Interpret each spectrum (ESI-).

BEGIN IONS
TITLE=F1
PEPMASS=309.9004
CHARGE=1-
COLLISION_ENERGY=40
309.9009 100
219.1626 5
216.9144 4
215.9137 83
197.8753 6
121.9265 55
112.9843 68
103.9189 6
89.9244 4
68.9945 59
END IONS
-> Likely inorganic or metal-containing ion. Estimated probability 0.80. Observed at 1.8 min.

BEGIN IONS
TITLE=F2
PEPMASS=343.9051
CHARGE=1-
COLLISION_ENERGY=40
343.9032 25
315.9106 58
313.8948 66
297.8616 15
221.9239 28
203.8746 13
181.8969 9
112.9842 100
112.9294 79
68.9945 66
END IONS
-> Likely inorganic or metal-containing ion. Estimated probability 0.80. Observed at 1.8 min.

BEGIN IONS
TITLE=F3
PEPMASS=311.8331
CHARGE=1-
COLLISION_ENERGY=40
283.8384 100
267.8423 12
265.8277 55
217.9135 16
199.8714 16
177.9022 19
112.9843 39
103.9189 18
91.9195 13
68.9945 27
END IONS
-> Likely inorganic or metal-containing ion. Estimated probability 0.80. The spectrum may be mixed. Observed at 1.8 min.

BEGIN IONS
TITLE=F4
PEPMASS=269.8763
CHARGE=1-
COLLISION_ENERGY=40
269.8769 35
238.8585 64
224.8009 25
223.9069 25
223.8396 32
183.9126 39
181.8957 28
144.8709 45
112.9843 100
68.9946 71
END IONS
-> Likely inorganic or metal-containing ion. Estimated probability 0.80. Observed at 1.8 min.

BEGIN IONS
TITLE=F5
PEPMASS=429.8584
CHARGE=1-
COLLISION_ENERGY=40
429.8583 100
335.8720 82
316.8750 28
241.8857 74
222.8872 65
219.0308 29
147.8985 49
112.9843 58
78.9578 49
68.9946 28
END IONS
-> Likely inorganic or metal-containing ion. Estimated probability 0.80. Observed at 1.8 min.

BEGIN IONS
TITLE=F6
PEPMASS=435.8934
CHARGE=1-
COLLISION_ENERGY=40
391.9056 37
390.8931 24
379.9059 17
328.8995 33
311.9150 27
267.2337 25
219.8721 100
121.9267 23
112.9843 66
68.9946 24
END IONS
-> Likely inorganic or metal-containing ion. Estimated probability 0.65. Observed at 1.8 min.

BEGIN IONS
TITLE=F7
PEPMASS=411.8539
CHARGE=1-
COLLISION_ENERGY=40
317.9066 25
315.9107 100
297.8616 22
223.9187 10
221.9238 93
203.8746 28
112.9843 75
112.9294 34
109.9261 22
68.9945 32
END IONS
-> Likely inorganic or metal-containing ion. Estimated probability 0.80. The spectrum may be mixed. Observed at 1.8 min.

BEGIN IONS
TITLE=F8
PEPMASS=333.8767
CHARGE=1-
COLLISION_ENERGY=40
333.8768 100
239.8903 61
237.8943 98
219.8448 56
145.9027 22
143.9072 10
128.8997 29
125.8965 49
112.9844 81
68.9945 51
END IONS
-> Likely inorganic or metal-containing ion. Estimated probability 0.80. Observed at 1.8 min.

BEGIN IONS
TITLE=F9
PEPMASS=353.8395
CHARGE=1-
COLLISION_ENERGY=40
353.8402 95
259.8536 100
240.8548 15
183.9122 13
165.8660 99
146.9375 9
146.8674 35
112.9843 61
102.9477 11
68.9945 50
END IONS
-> Likely inorganic or metal-containing ion. Estimated probability 0.80. Observed at 1.8 min.

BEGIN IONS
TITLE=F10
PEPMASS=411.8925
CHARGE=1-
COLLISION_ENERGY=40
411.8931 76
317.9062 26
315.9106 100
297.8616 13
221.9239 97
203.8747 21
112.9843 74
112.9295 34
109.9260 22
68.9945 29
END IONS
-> Likely inorganic or metal-containing ion. Estimated probability 0.80. Observed at 1.8 min.

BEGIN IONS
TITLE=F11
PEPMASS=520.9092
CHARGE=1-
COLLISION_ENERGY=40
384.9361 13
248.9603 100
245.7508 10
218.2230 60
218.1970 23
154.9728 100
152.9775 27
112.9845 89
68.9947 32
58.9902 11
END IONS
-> Likely inorganic or metal-containing ion. Estimated probability 0.80. Observed at 1.8 min.

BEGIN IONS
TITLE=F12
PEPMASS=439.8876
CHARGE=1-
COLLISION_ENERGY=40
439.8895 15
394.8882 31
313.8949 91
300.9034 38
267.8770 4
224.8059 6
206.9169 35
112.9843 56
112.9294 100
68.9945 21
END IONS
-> Likely inorganic or metal-containing ion. Estimated probability 0.80. Observed at 1.8 min.

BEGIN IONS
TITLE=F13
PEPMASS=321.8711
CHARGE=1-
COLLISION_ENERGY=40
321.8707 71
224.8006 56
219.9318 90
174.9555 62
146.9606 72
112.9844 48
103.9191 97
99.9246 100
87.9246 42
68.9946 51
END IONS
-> Likely inorganic or metal-containing ion. Estimated probability 0.65. Observed at 1.8 min.

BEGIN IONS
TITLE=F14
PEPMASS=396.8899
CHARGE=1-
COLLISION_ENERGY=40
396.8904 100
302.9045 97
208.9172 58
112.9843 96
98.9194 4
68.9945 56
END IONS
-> Likely inorganic or metal-containing ion. Estimated probability 0.80. Observed at 1.8 min.

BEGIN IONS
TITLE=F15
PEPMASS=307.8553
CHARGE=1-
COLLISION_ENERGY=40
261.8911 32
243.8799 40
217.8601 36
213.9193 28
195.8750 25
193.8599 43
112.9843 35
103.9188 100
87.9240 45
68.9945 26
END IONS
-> Likely inorganic or metal-containing ion. Estimated probability 0.80. Observed at 1.8 min.

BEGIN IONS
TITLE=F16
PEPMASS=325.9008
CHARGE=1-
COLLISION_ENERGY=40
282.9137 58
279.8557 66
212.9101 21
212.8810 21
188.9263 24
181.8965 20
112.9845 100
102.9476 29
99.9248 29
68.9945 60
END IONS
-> Likely inorganic or metal-containing ion. Estimated probability 0.80. Observed at 1.8 min.

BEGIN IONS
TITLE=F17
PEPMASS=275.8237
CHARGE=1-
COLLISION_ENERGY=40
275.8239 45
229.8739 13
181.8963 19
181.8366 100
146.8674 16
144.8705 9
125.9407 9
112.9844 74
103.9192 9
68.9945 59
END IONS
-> Likely inorganic or metal-containing ion. Estimated probability 0.80. The spectrum may be mixed. Observed at 1.8 min.

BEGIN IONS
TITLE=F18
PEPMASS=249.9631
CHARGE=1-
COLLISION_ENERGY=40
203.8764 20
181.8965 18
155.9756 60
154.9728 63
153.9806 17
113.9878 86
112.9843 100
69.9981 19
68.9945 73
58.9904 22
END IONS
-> Likely inorganic or metal-containing ion. Estimated probability 0.80. Observed at 1.8 min.

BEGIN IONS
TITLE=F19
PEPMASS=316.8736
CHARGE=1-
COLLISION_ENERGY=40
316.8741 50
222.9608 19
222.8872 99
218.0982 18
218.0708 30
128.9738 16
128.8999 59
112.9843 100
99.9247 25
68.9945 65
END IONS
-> Likely inorganic or metal-containing ion. Estimated probability 0.80. Observed at 1.8 min.

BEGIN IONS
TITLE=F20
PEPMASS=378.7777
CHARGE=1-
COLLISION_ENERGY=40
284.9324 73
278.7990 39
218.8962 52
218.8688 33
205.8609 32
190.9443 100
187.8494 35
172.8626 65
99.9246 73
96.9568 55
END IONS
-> Likely inorganic or metal-containing ion. Estimated probability 0.65. Observed at 1.8 min.

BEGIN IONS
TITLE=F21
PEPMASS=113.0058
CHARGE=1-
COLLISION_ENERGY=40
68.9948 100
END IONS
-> Likely multiply charged ion. This ion alone may not settle the call. Estimated probability 0.90. The spectrum may be mixed. Observed at 1.8 min.

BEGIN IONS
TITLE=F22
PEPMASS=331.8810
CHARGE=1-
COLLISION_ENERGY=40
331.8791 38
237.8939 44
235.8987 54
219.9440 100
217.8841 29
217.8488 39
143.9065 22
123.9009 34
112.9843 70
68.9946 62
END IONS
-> Likely inorganic or metal-containing ion. Estimated probability 0.65. Observed at 1.8 min.

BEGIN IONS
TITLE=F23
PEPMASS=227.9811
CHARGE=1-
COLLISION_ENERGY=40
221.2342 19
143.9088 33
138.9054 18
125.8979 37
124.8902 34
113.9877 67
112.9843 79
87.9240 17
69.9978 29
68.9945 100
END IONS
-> Composition C4HF6O4-; not identified further. The selected precursor is its M+1 isotope peak. The spectrum may be mixed. Observed at 1.8 min.

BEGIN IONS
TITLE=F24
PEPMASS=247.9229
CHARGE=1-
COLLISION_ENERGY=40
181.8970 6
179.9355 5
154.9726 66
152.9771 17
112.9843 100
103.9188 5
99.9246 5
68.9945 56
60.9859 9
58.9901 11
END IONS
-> Likely inorganic or metal-containing ion. Estimated probability 0.80. The spectrum may be mixed. Observed at 1.8 min.

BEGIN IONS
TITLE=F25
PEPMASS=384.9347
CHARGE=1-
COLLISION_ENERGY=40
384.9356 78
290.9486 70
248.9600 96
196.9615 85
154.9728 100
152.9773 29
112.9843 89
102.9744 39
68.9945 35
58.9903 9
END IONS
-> Likely inorganic or metal-containing ion. Estimated probability 0.80. Observed at 1.8 min.

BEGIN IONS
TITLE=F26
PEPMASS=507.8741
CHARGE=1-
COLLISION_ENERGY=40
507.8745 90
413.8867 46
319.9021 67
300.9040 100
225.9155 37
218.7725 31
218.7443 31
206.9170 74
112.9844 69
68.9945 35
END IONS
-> Likely inorganic or metal-containing ion. Estimated probability 0.80. Observed at 1.8 min.

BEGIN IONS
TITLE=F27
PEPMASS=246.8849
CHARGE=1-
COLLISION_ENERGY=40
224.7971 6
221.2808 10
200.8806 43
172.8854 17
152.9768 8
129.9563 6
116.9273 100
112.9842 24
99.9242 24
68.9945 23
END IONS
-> Likely inorganic or metal-containing ion. Estimated probability 0.80. Observed at 1.8 min.

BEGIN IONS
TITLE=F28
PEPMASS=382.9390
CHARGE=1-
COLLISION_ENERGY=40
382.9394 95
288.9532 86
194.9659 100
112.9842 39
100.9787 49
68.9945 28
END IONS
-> Likely inorganic or metal-containing ion. Estimated probability 0.80. Observed at 1.8 min.

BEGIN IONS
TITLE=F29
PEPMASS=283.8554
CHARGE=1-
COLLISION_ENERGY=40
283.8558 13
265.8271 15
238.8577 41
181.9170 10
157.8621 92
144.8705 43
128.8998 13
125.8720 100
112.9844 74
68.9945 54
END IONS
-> Likely inorganic or metal-containing ion. Estimated probability 0.80. Observed at 1.8 min.

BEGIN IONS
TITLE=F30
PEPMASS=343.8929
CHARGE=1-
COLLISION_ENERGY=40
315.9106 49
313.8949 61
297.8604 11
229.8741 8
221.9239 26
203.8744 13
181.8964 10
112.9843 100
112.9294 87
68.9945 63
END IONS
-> Likely inorganic or metal-containing ion. Estimated probability 0.80. The spectrum may be mixed. Observed at 1.8 min.

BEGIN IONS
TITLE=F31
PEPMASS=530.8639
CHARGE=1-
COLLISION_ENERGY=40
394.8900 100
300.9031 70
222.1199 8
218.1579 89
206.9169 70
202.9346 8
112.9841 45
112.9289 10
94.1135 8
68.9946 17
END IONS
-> Likely inorganic or metal-containing ion. Estimated probability 0.80. Observed at 1.8 min.

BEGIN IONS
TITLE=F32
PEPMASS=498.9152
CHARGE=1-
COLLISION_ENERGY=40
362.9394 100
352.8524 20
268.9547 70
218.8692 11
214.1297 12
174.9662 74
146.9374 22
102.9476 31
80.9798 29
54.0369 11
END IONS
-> Likely inorganic or metal-containing ion. Estimated probability 0.65. Observed at 1.8 min.

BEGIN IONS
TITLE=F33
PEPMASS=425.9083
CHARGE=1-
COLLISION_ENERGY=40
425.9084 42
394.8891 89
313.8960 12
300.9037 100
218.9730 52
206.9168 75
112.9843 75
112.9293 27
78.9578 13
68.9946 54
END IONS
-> Likely inorganic or metal-containing ion. Estimated probability 0.65. Observed at 1.8 min.

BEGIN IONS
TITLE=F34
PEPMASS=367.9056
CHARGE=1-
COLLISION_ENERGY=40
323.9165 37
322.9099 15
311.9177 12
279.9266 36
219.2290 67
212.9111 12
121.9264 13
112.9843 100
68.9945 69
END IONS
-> Likely inorganic or metal-containing ion. Estimated probability 0.80. Observed at 1.8 min.

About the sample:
Organism or sample type: Edwardsiella tarda
Mass spectrometer: Agilent 6470A
Preparation in this study: Cells grown in M9 with or without Arg for 5 h, quenched in cold methanol, extracted with methanol, dried, redissolved in 80% methanol; Vanquish UHPLC with C18 column, Orbitrap MS, Compound Discoverer.
Time: 5 h
Medium: M9 minimal medium
Strain: ATCC 15947
Material: Bacterial cells
Treatment: exogenous L-arginine
Data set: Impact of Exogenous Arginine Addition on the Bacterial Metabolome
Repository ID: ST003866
